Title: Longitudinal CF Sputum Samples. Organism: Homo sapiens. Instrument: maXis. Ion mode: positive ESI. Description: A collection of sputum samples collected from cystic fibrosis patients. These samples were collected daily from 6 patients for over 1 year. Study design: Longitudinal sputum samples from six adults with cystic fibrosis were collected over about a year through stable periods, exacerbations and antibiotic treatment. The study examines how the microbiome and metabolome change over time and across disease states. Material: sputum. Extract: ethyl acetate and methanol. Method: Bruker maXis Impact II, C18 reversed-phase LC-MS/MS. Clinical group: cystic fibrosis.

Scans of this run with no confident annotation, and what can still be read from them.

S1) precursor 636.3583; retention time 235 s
major, > 15 %: m/z 213.1596 [C11H21N2O2+]	342.2006 [C16H28N3O5+]	185.1637 [C10H21N2O+]	265.1163 [C11H15N5O3+•]	243.1339 [C11H19N2O4+]	136.0750 [C8H10NO+]	295.1671 [C18H21N3O+•]	215.1373	247.1080 [C13H15N2O3+]	293.1140 [C17H15N3O2+•]	86.0955 [C5H12N+]	214.1590 [C15H20N+]
minor, ≤ 15 %: m/z 406.1949 [C20H28N3O6+]	201.1211	132.1025 [C6H14NO2+]	505.2596	275.0993 [C11H17NO7+•]	477.2705 [C24H37N4O6+]	233.1631 [C12H19N5+•]	120.0809 [C8H10N+]	159.0904 [C10H11N2+]	248.1097	298.1388 [C13H20N3O5+]	229.1514	263.1339 [C9H19N4O5+]	229.1155	272.1723	186.1674
Likely formula C31H49N5O9 ([M+H]+, ion C31H50N5O9+). This scan alone may not settle the call.

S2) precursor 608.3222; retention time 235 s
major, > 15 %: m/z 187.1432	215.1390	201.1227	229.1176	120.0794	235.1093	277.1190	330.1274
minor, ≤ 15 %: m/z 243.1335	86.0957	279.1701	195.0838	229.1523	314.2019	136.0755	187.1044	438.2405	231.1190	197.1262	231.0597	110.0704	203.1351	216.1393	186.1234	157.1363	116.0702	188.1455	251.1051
Fragments with one fitting formula: 136.0755 C8H10NO+, 116.0702 C5H10NO2+, 86.0957 C5H12N+.

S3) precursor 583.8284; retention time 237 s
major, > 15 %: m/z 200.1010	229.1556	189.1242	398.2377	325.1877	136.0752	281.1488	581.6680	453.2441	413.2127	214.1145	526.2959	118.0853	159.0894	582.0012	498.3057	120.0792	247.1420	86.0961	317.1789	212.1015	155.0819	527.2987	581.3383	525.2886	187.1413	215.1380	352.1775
Fragments with one fitting formula: 136.0752 C8H10NO+, 86.0961 C5H12N+.

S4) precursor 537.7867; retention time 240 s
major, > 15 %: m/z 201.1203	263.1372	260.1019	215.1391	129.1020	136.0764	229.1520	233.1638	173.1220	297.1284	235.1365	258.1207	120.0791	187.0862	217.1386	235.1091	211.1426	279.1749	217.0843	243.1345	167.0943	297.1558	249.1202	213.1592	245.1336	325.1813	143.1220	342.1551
Fragments with one fitting formula: 129.1020 C6H13N2O+.

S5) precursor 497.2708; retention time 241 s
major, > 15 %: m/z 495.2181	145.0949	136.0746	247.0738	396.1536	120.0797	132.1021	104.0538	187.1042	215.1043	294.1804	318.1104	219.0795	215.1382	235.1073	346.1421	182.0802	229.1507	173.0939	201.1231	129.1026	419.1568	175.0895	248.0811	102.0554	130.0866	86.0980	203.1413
Fragments with one fitting formula: 132.1021 C6H14NO2+, 130.0866 C6H12NO2+.

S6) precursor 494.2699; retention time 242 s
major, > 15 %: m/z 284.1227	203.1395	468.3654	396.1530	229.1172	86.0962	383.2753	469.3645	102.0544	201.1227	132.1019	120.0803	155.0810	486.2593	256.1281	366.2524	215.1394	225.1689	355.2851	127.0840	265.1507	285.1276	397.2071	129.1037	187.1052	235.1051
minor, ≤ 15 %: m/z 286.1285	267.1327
Fragments with one fitting formula: 155.0810 C7H11N2O2+, 132.1019 C6H14NO2+, 120.0803 C8H10N+, 102.0544 C4H8NO2+, 86.0962 C5H12N+.

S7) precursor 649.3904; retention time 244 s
major, > 15 %: m/z 348.1912 [C18H26N3O4+]	277.1525 [C13H19N5O2+•]	249.1582 [C14H21N2O2+]	136.0749 [C8H10NO+]	419.2262 [C18H33N3O8+•]	242.1481 [C9H18N6O2+•]	215.1400	197.1262 [C8H15N5O+•]	120.0810 [C8H10N+]	278.1538	159.0908 [C10H11N2+]	355.2320	349.1948	231.1693 [C11H23N2O3+]	227.1757 [C12H23N2O2+]	285.0916	161.0743
minor, ≤ 15 %: m/z 490.2987 [C22H42N4O8+•]	86.0976	113.0709 [C5H9N2O+]	199.1784	205.0979	256.1615 [C7H22N5O5+]	185.1263	129.1028 [C6H13N2O+]	157.1049	327.2375 [C16H31N4O3+]	250.1640
[M+H]+ of C32H52N6O8; a weak lead is CC(C)CC(NC(=O)C(NC(=O)C(C)NC(=O)C(C)NC(=O)C(CC(C)C)NC(=O)C(N)Cc1ccc(O)cc1)C(C)C)C(=O)O or something close to it.
Candidates for C32H52N6O8 [M+H]+, with the chance of each: CC(C)CC(NC(=O)C(NC(=O)C(C)NC(=O)C(C)NC(=O)C(CC(C)C)NC(=O)C(N)Cc1ccc(O)cc1)C(C)C)C(=O)O 0.20; other 0.80

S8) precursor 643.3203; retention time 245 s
major, > 15 %: m/z 326.1458 [C13H20N5O5+]	205.0970 [C11H13N2O2+]	159.0900	229.1555	318.1804 [C17H24N3O3+]	394.2062	283.1375 [C11H23O8+]	115.0859 [C5H11N2O+]	327.1466	309.1174	188.0712	263.1354 [C10H15N8O+]	439.2311 [C23H35O8+]	211.1397 [C6H19N4O4+]	86.0972	281.1212	185.1284 [C9H17N2O2+]	215.1363	217.1370
minor, ≤ 15 %: m/z 334.1755	201.1228 [C9H17N2O3+]	206.1014	197.1252	340.1788 [C23H22N3+]	166.0844 [C7H10N4O+•]	186.1229 [C8H16N3O2+]	120.0808 [C8H10N+]	207.1092
Best ion formula, uncertain: C30H43N8O8+.

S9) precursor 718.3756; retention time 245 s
major, > 15 %: m/z 263.1393 [C14H19N2O3+]	343.1584 [C13H27O10+]	428.2466	229.1178 [C10H17N2O4+]	229.1551 [C11H21N2O3+]	456.2451 [C20H34N5O7+]	344.1549	215.1393 [C10H19N2O3+]	226.1166 [C8H14N6O2+•]	227.1014 [C10H15N2O4+]	279.1317	264.1393
minor, ≤ 15 %: m/z 87.0551 [C3H7N2O+]	200.1385 [C9H18N3O2+]	185.1283 [C9H17N2O2+]	132.1019 [C6H14NO2+]	159.0911 [C10H11N2+]	328.2208 [C14H28N6O3+•]	328.1841	279.1715 [C18H21N3+•]	278.1119	86.0968 [C5H12N+]	230.0791	355.1666 [C21H19N6+]	411.2182 [C14H31N6O8+]	230.1144 [C10H12N7+]	212.1027 [C9H14N3O3+]	442.2369
Likely formula C34H51N7O10 ([M+H]+, ion C34H52N7O10+). This scan alone may not settle the call.

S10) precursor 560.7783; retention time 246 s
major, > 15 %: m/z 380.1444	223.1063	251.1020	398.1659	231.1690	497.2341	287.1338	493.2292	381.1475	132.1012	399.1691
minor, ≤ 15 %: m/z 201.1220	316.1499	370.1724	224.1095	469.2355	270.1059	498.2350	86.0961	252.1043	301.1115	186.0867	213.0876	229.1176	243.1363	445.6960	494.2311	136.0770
Fragments with one fitting formula: 132.1012 C6H14NO2+, 86.0961 C5H12N+.

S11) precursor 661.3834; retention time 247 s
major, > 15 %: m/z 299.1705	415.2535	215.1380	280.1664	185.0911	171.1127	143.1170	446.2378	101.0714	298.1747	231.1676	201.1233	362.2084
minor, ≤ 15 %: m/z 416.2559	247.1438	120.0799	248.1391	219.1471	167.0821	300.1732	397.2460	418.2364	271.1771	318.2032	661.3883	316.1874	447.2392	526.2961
Fragments with one fitting formula: 171.1127 C8H15N2O2+, 120.0799 C8H10N+.

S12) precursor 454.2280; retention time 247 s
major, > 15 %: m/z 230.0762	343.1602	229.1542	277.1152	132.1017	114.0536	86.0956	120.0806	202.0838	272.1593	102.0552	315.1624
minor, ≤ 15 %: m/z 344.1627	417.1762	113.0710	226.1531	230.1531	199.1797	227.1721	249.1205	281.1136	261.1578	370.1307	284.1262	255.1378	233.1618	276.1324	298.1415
Fragments with one fitting formula: 132.1017 C6H14NO2+, 120.0806 C8H10N+, 113.0710 C5H9N2O+, 102.0552 C4H8NO2+, 86.0956 C5H12N+.

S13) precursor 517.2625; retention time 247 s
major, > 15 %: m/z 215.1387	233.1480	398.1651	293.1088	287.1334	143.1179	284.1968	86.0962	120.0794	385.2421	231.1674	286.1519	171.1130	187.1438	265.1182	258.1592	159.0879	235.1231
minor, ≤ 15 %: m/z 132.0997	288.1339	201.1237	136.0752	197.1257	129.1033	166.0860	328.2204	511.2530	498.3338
Fragments with one fitting formula: 143.1179 C7H15N2O+, 136.0752 C8H10NO+, 86.0962 C5H12N+.

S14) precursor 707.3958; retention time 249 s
major, > 15 %: m/z 295.1646 [C15H23N2O4+]	171.1130 [C8H15N2O2+]	284.1965 [C14H26N3O3+]	413.2404	243.1329 [C11H19N2O4+]	136.0747 [C8H10NO+]	215.1380 [C10H19N2O3+]	86.0961 [C5H12N+]	143.1174 [C7H15N2O+]	265.1163 [C11H15N5O3+•]	406.1966 [C20H28N3O6+]	300.1515 [C8H22N5O7+]	385.2412	293.1150	576.3035	159.0911 [C10H11N2+]	414.2435	120.0790	477.2313 [C20H35N3O10+•]	563.3311	342.1993	415.2584 [C24H35N2O4+]	707.3926 [C34H55N6O10+ precursor]	185.0898 [C6H11N5O2+•]
minor, ≤ 15 %: m/z 361.2004	379.2091	167.0821	201.1230 [C9H17N2O3+]
[M+H]+ of C34H54N6O10; a weak lead is CC(C)CC(N)C(=O)NC(C(=O)NC(CCC(=O)O)C(=O)NC(C)C(=O)NC(CC(C)C)C(=O)NC(Cc1ccc(O)cc1)C(=O)O)C(C)C or something close to it.

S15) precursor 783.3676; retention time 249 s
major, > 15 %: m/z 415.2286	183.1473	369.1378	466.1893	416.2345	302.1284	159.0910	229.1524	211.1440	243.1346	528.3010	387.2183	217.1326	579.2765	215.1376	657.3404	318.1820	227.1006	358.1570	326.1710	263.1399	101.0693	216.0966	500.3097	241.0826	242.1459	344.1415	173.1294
Fragments with one fitting formula: 159.0910 C10H11N2+.

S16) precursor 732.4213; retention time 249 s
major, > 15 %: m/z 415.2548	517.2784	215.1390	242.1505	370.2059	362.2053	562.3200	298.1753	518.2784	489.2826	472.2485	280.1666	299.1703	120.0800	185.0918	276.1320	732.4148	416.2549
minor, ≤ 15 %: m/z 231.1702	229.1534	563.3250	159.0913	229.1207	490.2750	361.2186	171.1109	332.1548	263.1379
Fragments with one fitting formula: 159.0913 C10H11N2+, 120.0800 C8H10N+.

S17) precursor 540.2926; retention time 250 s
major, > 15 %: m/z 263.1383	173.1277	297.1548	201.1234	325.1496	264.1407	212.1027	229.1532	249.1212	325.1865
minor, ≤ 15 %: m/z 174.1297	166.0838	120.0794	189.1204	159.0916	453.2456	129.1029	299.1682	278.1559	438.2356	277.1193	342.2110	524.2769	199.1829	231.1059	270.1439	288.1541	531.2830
Fragments with one fitting formula: 173.1277 C8H17N2O2+, 159.0916 C10H11N2+.

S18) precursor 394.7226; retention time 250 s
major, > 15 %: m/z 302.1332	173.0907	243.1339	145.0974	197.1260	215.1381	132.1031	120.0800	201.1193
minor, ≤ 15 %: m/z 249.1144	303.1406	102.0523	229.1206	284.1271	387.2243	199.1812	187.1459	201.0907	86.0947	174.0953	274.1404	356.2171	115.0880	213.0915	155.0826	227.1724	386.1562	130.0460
Fragments with one fitting formula: 145.0974 C6H13N2O2+, 120.0800 C8H10N+.

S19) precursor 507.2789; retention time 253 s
major, > 15 %: m/z 120.0813 [C8H10N+]	201.1233 [C9H17N2O3+]	235.1070 [C12H15N2O3+]	200.1375	129.1009 [C6H13N2O+]	188.0711 [C11H10NO2+]	229.1165	110.0720	141.0997	187.0870 [C11H11N2O+]	183.1117 [C9H15N2O2+]	159.0876 [C5H11N4O2+]	274.1192 [C16H18O4+•]	263.1371	144.0831	187.1433 [C9H19N2O2+]	199.1745
minor, ≤ 15 %: m/z 121.0863	175.0934	279.1726	143.0443 [C5H7N2O3+]	229.1515	156.1026	132.0776	202.1307	263.1003	115.0848	158.0811 [C7H12NO3+]
Likely formula C25H38N4O7 ([M+H]+, ion C25H39N4O7+). This scan alone may not settle the call.
